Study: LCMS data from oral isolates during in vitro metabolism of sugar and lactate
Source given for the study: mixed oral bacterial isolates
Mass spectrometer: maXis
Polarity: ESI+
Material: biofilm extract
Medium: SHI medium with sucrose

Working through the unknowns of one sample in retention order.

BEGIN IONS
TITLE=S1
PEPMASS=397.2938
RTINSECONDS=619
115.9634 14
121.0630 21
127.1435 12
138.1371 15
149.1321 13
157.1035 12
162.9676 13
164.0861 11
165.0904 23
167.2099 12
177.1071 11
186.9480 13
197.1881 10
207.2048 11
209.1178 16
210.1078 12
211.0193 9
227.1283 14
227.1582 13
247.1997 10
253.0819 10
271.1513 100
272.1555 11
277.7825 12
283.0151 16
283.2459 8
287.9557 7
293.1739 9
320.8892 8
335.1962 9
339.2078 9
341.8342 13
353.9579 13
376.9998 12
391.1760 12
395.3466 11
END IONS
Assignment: Tentative formulas, best first: C23H41O5+ 0.12.

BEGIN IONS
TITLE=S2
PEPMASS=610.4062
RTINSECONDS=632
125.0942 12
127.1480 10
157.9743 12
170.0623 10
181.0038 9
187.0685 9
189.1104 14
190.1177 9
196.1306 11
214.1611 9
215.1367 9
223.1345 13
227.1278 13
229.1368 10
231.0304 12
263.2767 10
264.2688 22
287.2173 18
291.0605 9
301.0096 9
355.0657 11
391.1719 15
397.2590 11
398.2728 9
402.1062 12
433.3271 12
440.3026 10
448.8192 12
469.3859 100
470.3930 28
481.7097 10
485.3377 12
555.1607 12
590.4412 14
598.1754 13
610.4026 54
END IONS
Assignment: Neutral losses: C2H8NO4P to 469.3859. Fragments with one fitting formula: 127.1480 C9H19+.

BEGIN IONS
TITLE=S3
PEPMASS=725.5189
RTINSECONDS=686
164.0123 7
184.0776 4
239.2388 6 C16H31O+
250.8542 6
267.0868 6
273.1800 6
274.1895 5
276.2011 5
276.9846 4
277.1699 5
278.2446 100
279.2466 11
311.0593 5
401.2458 5
463.0894 6
464.0352 5
468.7876 4
469.7479 5
472.3235 5
473.3401 30
479.8282 7
542.3906 5
542.4534 15
543.4377 5
544.4944 6
550.5085 6
552.4878 5
559.0861 5
567.4365 5
571.8820 5
616.1736 5
643.2155 5
681.0012 6
717.1052 5
721.6210 5
725.5168 26 precursor
END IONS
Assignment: Tentatively the lipid SM 33:2;O3 (C38H75N2O7P, [M+Na]+). This ion alone may not settle the call.

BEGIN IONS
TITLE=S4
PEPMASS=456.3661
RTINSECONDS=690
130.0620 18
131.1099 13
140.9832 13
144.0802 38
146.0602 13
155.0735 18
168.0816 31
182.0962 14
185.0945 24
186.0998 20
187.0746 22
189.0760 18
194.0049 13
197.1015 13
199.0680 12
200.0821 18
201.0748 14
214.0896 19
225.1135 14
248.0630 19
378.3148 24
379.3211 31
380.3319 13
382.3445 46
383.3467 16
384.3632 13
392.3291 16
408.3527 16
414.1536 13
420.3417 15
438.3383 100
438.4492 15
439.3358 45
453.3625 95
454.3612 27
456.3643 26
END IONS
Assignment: Neutral losses: NH3 to 439.3358, 2 H2O to 420.3417, C6H6 to 378.3148.

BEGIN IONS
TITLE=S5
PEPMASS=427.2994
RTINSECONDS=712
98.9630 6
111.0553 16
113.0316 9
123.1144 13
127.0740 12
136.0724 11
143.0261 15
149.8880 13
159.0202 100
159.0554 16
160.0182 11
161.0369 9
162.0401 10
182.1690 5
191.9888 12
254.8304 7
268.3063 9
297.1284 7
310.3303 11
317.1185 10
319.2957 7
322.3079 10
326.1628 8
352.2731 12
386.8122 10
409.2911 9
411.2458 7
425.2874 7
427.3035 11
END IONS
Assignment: Tentative formulas, best first: C23H43N2O3S+ 0.10.

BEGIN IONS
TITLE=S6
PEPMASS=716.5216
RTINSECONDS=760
86.0483 5
95.0862 6 C7H11+
111.1123 6
113.1013 7
125.0041 8
135.1187 14
137.1528 5
183.0339 8
184.0725 100 C5H15NO4P+
185.0761 7
193.0562 6
193.1003 7
195.0527 8
252.2633 5
253.0975 7 C13H18O3P+
253.1228 8 C17H17O2+
265.2477 6
282.2796 6 C18H36NO+
307.2848 6
315.3226 6 C20H43O2+
383.3013 6
397.2972 7 C23H41O5+
402.4727 6
436.4400 8
445.2968 7
491.3951 8
557.1602 5
573.4728 6
575.4987 30 C37H67O4+
576.5102 8 C33H71NO4P+
577.5060 5
620.5450 6
633.1514 5
636.5272 6
695.6080 6
713.3884 6
END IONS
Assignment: Best ion formula, uncertain: C39H75NO8P+.

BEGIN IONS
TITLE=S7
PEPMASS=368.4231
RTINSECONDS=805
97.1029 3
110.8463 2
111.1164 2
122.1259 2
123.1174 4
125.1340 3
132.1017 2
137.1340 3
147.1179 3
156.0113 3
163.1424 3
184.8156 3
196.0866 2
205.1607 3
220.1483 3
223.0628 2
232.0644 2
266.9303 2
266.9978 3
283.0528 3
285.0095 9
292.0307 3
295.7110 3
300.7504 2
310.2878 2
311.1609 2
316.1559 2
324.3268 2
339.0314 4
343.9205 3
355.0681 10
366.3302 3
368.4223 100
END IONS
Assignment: Fragments with one fitting formula: 163.1424 C7H19N2O2+, 137.1340 C10H17+, 125.1340 C9H17+, 123.1174 C9H15+, 111.1164 C8H15+.

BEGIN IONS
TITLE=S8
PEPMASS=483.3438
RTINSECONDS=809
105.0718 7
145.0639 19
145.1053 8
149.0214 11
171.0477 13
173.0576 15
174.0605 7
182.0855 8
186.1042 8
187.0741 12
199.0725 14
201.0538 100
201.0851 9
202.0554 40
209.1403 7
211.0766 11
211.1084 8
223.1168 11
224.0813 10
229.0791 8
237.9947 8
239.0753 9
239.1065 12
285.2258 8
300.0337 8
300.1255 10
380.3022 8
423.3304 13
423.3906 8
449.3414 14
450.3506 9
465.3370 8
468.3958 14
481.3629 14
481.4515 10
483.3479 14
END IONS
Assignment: Tentative formulas, best first: C24H52O7P+ 0.42.

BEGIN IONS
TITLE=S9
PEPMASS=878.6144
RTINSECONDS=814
71.9810 9
99.9143 9
156.1752 9 C10H22N+
167.0553 8 C5H11O6+
211.1979 8
237.2286 10
247.2835 9
252.2670 25 C17H34N+
264.2685 100 C18H34N+
264.3043 15
265.2708 49
272.0207 8
282.2781 23 C18H36NO+
282.3159 8 C19H40N+
283.2820 8
352.3060 7
362.0283 9
371.1779 8
391.2929 8
499.4514 9 C34H59O2+
506.4913 12 C33H64NO2+
518.4938 16 C34H64NO2+
523.4468 8 C29H64O5P+
536.5020 47 C34H66NO3+
537.4377 8
537.5002 19
554.5076 17
555.5182 8 C38H67O2+
639.1167 8
698.5474 18 C40H77NO6P+
699.5491 24
700.5673 10
716.5579 9 C40H79NO7P+
860.6044 28 C46H87NO11P+
861.6114 18
862.6098 11
END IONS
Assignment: Best ion formula, uncertain: C46H89NO12P+.

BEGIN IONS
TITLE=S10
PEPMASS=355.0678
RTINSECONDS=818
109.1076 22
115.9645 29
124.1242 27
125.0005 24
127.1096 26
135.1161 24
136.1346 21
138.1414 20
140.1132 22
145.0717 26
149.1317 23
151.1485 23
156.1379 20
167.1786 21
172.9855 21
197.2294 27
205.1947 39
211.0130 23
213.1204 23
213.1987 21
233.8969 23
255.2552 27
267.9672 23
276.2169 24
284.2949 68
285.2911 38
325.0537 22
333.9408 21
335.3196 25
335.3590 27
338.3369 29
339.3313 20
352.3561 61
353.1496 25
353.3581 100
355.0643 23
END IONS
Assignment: Neutral losses: CH2O to 325.0537. Fragments with one fitting formula: 151.1485 C11H19+.

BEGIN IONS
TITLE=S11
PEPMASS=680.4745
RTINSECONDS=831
141.0513 6
167.1426 7 C11H19O+
224.0584 10
235.8620 8
251.1055 7
252.2628 15
264.2672 13 C18H34N+
269.2443 6
292.2991 11 C20H38N+
306.3191 6
383.1508 16
439.2025 38 C26H32O4P+
440.1969 13 C25H31NO4P+
440.2047 12
495.2641 100 C30H40O4P+
495.8107 6
496.2654 55 C29H39NO4P+
497.2678 7
500.6604 7
549.7144 7
551.3298 30 C34H48O4P+
552.3293 11
553.3322 10
602.2795 7
603.4509 6 C37H64O4P+
607.3907 20 C38H56O4P+
608.3875 9 C37H55NO4P+
613.2616 7
661.6651 8
663.4504 90 C42H64O4P+
663.5107 22
663.6377 8
664.4514 51 C41H63NO4P+
677.4661 6
678.4236 7
678.4681 8
END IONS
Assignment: Best ion formula, uncertain: C42H67NO4P+.

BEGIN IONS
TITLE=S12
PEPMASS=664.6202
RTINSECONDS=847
197.0558 8
252.2676 16 C17H34N+
264.2672 100 C18H34N+
265.2697 26
266.2754 8
282.2771 30 C18H36NO+
283.2750 7
299.0619 9
324.9785 7
349.1602 6
355.0682 16
359.0181 9
371.1004 8
383.1369 7
429.0837 12
439.1996 8
495.2616 7
495.3593 6
496.2640 9
523.4724 10 C33H63O4+
607.3879 17
608.3989 10
609.3912 6
616.5978 12 C41H78NO2+
628.5961 23 C42H78NO2+
629.6020 16
630.5903 6
644.6035 11
645.5926 7
646.6122 74 C42H80NO3+
647.6105 34
647.6766 9
648.6231 7
661.5856 6
662.6012 6
664.6154 6 precursor
END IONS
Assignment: Best ion formula, uncertain: C42H82NO4+.

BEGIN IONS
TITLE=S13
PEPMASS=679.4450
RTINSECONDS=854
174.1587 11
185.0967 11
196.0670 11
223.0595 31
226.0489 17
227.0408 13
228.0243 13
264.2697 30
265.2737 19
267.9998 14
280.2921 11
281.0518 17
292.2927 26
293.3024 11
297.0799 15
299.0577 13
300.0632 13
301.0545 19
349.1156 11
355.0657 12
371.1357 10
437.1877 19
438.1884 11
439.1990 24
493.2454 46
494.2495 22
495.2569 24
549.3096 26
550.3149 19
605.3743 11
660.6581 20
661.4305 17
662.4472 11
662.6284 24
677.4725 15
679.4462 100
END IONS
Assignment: Neutral losses: H2O to 661.4305. Fragments with one fitting formula: 174.1587 C8H20N3O+.
